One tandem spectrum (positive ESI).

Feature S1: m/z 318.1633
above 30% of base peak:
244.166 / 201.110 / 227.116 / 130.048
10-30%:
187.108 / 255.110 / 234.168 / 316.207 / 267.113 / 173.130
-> Tentative composition C13H24N3O6+. This spectrum alone may not be enough to confirm it. It comes off at 2.1 min.
Peak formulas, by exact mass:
m/z 130.048 C5H8NO3+
m/z 187.108 C8H15N2O3+
m/z 234.168 C11H24NO4+
m/z 244.166 C11H22N3O3+

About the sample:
Source: Staphylococcus aureus
Instrument: maXis
Extract: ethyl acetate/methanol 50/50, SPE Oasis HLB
Clinical group: atopic dermatitis
Material: bacterial isolate extract
Title: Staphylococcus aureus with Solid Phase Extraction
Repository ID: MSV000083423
